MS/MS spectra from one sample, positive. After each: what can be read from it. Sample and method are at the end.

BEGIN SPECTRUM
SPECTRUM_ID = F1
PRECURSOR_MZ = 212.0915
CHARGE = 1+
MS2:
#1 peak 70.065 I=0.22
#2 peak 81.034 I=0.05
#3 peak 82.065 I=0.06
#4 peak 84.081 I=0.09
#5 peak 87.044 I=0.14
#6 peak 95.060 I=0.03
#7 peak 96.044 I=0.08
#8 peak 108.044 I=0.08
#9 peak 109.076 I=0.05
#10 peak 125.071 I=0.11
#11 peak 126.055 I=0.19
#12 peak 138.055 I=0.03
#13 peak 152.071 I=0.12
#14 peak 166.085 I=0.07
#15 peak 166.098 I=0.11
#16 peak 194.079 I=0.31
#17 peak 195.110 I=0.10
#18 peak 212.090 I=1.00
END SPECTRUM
Losses from the precursor: CH2O2 to 166.085, C2H4O2 to 152.071. Small ions: 166.098 C8H12N3O+, 152.071 C8H10NO2+, 126.055 C6H8NO2+, 108.044 C6H6NO+, 96.044 C5H6NO+, 87.044 C4H7O2+, 84.081 C5H10N+, 70.065 C4H8N+. Possible markers: 84.081 (lysine or pipecolate immonium), 70.065 (proline immonium). Formula: undetermined. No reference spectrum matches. Observed at 22 s.

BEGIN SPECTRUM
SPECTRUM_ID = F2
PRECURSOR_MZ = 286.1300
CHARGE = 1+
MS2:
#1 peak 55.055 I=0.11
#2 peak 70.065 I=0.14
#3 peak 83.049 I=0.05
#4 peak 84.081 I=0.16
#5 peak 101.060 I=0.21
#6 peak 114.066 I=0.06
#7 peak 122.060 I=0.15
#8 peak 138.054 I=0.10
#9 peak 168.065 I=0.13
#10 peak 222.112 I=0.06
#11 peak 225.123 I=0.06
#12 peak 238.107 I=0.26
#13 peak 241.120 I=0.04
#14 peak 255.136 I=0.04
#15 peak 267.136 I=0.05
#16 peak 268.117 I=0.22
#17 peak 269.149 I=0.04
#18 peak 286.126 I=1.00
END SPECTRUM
Small ions: 168.065 C8H10NO3+, 138.054 C7H8NO2+, 122.060 C7H8NO+, 114.066 C4H8N3O+, 101.060 C5H9O2+, 84.081 C5H10N+, 83.049 C5H7O+, 70.065 C4H8N+. Possible markers: 84.081 (lysine or pipecolate immonium), 70.065 (proline immonium). Formula: undetermined. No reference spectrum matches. Observed at 22 s.

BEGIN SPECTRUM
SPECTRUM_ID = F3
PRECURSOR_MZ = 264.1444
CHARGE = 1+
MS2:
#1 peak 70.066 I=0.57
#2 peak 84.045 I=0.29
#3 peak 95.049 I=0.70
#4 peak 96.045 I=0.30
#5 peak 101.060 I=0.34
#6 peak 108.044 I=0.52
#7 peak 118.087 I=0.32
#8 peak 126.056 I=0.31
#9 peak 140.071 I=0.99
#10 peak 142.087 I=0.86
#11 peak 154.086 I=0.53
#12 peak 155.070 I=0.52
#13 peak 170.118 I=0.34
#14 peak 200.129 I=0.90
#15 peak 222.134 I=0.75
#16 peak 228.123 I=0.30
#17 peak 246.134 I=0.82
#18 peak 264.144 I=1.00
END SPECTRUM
Losses from the precursor: H2O to 246.134, C2H2O to 222.134, CH2O2 + H2O to 200.129, C6H10O4 to 118.087. Tentative composition C11H22NO6+. Observed at 25 s.

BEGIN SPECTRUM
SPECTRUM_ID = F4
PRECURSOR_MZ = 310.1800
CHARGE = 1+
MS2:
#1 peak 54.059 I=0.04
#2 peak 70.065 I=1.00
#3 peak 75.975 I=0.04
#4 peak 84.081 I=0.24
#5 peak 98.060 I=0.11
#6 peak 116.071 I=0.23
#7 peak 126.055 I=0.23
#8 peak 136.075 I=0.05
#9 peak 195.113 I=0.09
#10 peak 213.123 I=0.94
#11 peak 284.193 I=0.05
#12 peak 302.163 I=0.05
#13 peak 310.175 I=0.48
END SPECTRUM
Small ions: 136.075 C8H10NO+, 126.055 C6H8NO2+, 116.071 C5H10NO2+, 98.060 C5H8NO+, 84.081 C5H10N+, 70.065 C4H8N+. Possible markers: 84.081 (lysine or pipecolate immonium), 70.065 (proline immonium). Formula: undetermined. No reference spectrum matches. Observed at 26 s.

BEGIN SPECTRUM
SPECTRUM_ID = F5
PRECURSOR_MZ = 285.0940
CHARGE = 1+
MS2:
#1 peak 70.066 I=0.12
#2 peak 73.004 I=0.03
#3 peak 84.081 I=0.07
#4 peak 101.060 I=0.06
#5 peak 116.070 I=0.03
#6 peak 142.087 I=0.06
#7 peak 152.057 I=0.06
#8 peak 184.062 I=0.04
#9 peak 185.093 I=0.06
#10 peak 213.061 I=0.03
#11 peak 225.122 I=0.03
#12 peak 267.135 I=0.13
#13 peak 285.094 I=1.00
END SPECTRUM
Small ions: 116.070 C5H10NO2+, 101.060 C5H9O2+, 84.081 C5H10N+, 70.066 C4H8N+. Possible markers: 84.081 (lysine or pipecolate immonium), 70.066 (proline immonium). Formula: undetermined. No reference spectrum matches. Observed at 26 s.

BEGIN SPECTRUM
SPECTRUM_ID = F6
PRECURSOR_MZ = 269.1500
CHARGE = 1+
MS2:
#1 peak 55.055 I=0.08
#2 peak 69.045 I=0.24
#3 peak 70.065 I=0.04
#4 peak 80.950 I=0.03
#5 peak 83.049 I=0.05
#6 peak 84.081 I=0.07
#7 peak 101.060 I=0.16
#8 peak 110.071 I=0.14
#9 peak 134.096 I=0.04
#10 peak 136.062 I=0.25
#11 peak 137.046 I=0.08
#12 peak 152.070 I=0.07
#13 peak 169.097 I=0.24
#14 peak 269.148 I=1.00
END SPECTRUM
Small ions: 169.097 C8H13N2O2+, 152.070 C8H10NO2+, 136.062 C5H6N5+, 110.071 C5H8N3+, 101.060 C5H9O2+, 84.081 C5H10N+, 69.045 C3H5N2+, 55.055 C4H7+. Possible markers: 136.062 (protonated adenine), 110.071 (histidine immonium), 84.081 (lysine or pipecolate immonium). Formula: undetermined. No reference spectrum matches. Observed at 28 s.

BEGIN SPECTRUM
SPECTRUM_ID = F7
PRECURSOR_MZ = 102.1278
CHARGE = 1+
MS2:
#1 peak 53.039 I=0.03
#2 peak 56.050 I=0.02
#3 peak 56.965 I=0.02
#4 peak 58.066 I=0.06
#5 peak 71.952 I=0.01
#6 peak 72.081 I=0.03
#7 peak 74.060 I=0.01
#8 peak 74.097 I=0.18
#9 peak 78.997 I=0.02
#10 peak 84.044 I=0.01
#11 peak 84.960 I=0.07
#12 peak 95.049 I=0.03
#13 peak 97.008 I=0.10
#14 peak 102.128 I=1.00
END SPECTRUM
Losses from the precursor: C2H4 to 74.097. Likely Triethylamine, CCN(CC)CC (C6H15N, [M+H]+). Observed at 29 s.
Structure candidates for C6H15N [M+H]+, most likely first: Triethylamine, CCN(CC)CC, p=0.80; not listed, p=0.20

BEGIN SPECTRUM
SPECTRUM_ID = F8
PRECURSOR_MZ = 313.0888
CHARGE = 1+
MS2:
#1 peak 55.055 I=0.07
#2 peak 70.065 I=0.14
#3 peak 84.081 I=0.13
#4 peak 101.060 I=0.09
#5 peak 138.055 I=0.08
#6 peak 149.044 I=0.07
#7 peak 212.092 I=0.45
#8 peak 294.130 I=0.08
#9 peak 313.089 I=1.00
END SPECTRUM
Small ions: 101.060 C5H9O2+, 84.081 C5H10N+, 70.065 C4H8N+, 55.055 C4H7+. Possible markers: 84.081 (lysine or pipecolate immonium), 70.065 (proline immonium). Formula: undetermined. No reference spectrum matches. Observed at 31 s.

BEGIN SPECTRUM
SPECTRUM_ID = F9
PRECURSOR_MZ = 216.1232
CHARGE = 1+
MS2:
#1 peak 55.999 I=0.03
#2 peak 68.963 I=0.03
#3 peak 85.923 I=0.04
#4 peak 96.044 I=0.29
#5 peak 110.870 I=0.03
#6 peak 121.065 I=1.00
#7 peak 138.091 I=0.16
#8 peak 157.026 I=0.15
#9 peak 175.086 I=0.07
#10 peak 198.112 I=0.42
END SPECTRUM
Losses from the precursor: H2O to 198.112. Likely formula C10H17NO4 ([M+H]+, ion C10H18NO4+). Observed at 38 s.

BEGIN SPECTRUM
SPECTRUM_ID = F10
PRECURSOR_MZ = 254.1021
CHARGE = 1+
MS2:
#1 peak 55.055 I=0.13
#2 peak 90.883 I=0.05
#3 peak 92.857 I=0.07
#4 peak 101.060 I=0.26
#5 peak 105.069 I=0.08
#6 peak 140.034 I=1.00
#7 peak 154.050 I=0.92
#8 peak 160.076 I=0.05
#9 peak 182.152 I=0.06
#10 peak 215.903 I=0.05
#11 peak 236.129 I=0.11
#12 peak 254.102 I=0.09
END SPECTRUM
Likely formula C12H15NO5 ([M+H]+, ion C12H16NO5+). Observed at 57 s.

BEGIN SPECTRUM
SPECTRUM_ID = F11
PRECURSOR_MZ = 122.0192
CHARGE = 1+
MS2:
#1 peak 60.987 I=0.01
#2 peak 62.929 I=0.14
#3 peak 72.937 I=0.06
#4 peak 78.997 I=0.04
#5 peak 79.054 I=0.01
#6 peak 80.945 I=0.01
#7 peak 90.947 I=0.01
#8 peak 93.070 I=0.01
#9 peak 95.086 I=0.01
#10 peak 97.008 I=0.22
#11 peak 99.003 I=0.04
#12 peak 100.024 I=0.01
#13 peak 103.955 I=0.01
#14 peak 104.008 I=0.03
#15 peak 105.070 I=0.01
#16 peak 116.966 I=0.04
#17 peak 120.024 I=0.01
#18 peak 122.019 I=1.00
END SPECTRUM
Losses from the precursor: H2O to 104.008. Formula: undetermined. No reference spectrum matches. Observed at 118 s.

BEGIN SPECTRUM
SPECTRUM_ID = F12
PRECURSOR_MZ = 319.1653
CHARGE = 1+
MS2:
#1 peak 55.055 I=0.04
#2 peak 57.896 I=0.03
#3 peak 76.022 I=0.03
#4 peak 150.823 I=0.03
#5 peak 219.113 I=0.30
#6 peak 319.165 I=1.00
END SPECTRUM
Tentative composition C17H23N2O4+. This scan alone may not settle the call. Observed at 132 s.

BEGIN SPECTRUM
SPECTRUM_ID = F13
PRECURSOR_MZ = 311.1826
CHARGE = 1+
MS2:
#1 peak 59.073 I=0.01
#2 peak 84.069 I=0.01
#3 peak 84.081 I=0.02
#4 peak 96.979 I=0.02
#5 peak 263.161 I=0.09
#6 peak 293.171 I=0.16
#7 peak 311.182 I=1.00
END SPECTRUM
Losses from the precursor: H2O to 293.171. Small ions: 84.081 C5H10N+. Formula: undetermined. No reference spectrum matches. Observed at 155 s.

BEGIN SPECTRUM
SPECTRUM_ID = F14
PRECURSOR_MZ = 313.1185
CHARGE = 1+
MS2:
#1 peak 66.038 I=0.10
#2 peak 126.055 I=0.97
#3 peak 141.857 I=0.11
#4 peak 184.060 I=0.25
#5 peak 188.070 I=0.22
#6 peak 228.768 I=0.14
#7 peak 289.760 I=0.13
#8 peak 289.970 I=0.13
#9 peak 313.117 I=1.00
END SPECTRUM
Likely formula C17H16N2O4 ([M+H]+, ion C17H17N2O4+). This scan alone may not settle the call. Observed at 165 s.
Structure candidates for C17H16N2O4 [M+H]+, most likely first: Calipyridone C, Cc1cc(O)cc(=O)n1C(Cc1c[nH]c2ccccc12)C(=O)O, p=0.42; not listed, p=0.58

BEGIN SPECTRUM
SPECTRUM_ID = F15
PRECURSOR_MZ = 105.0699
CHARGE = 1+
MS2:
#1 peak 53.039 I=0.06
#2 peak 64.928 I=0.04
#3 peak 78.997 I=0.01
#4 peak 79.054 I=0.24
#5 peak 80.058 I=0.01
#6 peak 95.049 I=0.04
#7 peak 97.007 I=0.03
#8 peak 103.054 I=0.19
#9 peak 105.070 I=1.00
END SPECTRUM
Ion formula C8H9+; adduct and structure open. Observed at 180 s.

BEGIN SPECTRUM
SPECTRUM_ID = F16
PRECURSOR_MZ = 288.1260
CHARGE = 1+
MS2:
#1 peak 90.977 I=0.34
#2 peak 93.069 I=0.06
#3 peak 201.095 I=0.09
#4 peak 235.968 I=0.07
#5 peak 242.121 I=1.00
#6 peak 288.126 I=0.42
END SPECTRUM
Losses from the precursor: CH2O2 to 242.121. Tentative composition C13H22NO4S+. Observed at 188 s.

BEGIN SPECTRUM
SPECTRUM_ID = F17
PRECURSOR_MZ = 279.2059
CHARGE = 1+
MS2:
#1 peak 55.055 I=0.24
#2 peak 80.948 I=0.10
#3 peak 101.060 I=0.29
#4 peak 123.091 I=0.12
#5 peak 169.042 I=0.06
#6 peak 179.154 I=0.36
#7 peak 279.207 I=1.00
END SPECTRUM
Tentative composition C16H27N2O2+. Observed at 199 s.

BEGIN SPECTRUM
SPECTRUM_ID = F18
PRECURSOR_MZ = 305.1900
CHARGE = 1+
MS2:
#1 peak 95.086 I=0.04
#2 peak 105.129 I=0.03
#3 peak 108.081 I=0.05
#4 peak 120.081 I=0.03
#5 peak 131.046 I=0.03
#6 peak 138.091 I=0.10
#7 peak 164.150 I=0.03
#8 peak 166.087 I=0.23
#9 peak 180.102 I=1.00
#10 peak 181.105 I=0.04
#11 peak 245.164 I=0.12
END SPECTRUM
Formula: undetermined. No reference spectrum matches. Observed at 202 s.

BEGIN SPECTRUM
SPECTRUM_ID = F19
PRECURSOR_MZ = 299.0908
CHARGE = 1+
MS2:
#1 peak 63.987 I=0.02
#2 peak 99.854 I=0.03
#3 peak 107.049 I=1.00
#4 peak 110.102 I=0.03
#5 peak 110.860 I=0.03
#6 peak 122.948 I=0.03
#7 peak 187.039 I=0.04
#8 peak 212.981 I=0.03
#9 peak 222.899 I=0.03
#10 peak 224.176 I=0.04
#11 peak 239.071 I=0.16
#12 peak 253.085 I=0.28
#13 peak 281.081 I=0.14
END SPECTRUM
Losses from the precursor: H2O to 281.081, CH2O2 to 253.085, C2H4O2 to 239.071. Likely formula C17H14O5 ([M+H]+, ion C17H15O5+). Observed at 211 s.
Structure candidates for C17H14O5 [M+H]+, most likely first: O=C1C=C(c2ccc(O)cc2O)C(Cc2ccc(O)cc2)O1, p=0.49; O=C(O)C=C1c2ccc(O)cc2OC1Cc1ccc(O)cc1, p=0.04; O=C1OC(Cc2ccc(O)cc2)C(c2ccc(O)cc2)=C1O, p=0.03; not listed, p=0.44

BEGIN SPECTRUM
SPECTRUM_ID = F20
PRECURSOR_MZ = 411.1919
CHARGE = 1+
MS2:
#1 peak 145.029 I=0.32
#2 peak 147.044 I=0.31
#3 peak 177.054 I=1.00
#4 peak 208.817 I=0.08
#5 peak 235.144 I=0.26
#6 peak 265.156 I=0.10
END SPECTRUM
Likely COc1cc(C=CC(=O)NCCCCNC(=O)C=Cc2ccc(O)cc2)ccc1O (C23H26N2O5, [M+H]+). Observed at 224 s.
Structure candidates for C23H26N2O5 [M+H]+, most likely first: COc1cc(C=CC(=O)NCCCCNC(=O)C=Cc2ccc(O)cc2)ccc1O, p=0.72; Coumaroyl feruloylputrescine, COc1cc(C=CC(=O)N(CCCCN)C(=O)C=Cc2ccc(O)cc2)ccc1O, p=0.04; not listed, p=0.24

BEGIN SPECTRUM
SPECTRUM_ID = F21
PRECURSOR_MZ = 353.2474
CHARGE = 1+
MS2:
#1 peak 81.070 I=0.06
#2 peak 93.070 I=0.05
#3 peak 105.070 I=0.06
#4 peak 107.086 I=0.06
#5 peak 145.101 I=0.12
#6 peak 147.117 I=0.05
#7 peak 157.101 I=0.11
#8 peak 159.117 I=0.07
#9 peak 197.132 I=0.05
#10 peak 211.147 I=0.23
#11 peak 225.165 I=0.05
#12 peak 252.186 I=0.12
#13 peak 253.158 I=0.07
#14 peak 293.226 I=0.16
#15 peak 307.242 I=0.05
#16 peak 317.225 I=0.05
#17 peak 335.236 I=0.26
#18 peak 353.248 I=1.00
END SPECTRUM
Losses from the precursor: H2O to 335.236, CH2O2 to 307.242, C2H4O2 to 293.226. Tentative composition C24H33O2+. Observed at 225 s.
Structure candidates, most likely first: CC(CCC(=O)O)C1CCC2C3C(O)C=C4CC(O)C=CC4(C)C3CCC12C as [M+H-2H2O]+ (in silico), p=0.06; CC(C=CC(=O)O)C1CCC2C3C=CC4=CC=CCC4(C)C3CCC12C as [M+H]+, p=0.03; 3-Oxo-5beta-chola-8(14),11-dien-24-oic Acid, CC(CCC(=O)O)C1CCC2=C3CCC4CC(=O)CCC4(C)C3C=CC21C as [M+H-H2O]+, p=0.03; not listed, p=0.88

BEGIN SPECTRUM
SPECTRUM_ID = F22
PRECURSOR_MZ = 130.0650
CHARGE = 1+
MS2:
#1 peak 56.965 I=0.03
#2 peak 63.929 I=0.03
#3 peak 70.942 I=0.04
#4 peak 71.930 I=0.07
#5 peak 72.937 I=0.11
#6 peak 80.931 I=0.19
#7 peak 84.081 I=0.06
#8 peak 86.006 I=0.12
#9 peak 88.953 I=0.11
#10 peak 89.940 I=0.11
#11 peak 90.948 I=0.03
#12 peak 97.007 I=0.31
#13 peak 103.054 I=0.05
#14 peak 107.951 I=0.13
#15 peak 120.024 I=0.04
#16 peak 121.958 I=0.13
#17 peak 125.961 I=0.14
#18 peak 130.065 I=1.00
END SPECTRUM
Losses from the precursor: HCN to 103.054. Ion formula C9H8N+; adduct and structure open. This ion alone may not settle the call. Some main peaks are unassigned, so the spectrum may be mixed. Observed at 226 s.

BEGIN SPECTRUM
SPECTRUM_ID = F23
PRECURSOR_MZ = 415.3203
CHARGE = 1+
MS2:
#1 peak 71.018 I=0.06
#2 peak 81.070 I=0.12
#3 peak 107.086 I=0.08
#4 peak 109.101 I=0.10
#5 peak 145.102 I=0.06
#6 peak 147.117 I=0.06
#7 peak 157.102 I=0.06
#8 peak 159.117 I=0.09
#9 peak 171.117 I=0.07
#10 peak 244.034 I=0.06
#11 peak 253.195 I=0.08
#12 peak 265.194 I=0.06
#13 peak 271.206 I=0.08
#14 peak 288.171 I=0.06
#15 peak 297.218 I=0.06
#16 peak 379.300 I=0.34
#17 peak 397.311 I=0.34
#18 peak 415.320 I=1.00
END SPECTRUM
Losses from the precursor: 2 H2O to 379.300. Ion formula C27H43O3+; adduct and structure open. Class: Steroids and steroid derivatives. Observed at 240 s.
Structure candidates for C27H42O3 [M+H]+, most likely first: CC1CCC2(OC1)OC1CC3C4CC=C5CC(O)CCC5(C)C4CCC3C1(C)C2C, p=0.09; Pseudodiosgenin, CC1=C(CCC(C)CO)OC2CC3C4CC=C5CC(O)CCC5(C)C4CCC3(C)C12, p=0.05; not listed, p=0.86

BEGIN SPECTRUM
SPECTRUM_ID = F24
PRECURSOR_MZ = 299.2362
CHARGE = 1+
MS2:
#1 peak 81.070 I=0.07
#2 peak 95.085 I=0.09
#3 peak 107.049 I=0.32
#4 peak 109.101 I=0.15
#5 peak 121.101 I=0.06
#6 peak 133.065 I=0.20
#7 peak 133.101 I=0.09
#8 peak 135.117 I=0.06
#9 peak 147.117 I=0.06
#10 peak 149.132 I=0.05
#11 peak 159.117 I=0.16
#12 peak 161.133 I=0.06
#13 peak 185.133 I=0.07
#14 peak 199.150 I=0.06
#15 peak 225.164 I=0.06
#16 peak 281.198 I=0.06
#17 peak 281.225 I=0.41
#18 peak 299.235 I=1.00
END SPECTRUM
Losses from the precursor: H2O to 281.225. Ion formula C21H31O+; adduct and structure open. Class: Steroids and steroid derivatives. Observed at 249 s.
Structure candidates, most likely first: 5beta-pregnan-3,20-dione, CC(=O)C1CCC2C3CCC4CC(=O)CCC4(C)C3CCC12C as [M+H-H2O]+, p=0.14; C=CC1CCC2(C)C(=CCC3C4CCC(=O)C4(C)CCC32)C1 as [M+H]+, p=0.06; C=C1CC2C3CC=C4CC(C)CCC4(C)C3CCC2(C)C1=O as [M+H]+, p=0.04; CC12CCC3C(CCC4CCCCC43C)C1C=CC2=CC=O as [M+H]+, p=0.04; CC1=CC2=CCC3C(CCC4(C)C(C=O)CCC34)C2(C)CC1 as [M+H]+, p=0.04; not listed, p=0.68

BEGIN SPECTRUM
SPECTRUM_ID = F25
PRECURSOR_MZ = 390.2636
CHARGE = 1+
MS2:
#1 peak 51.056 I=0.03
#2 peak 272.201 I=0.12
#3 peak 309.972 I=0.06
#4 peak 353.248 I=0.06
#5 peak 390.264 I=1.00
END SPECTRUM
Tentative composition C23H36NO4+. Observed at 254 s.

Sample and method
Sample origin: Rattus
Mass spectrometer: Q Exactive
Preparation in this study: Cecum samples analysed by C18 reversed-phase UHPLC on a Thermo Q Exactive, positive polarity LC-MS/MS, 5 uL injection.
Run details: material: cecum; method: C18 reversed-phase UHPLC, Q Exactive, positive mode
Project: SEED - Rat Cecum
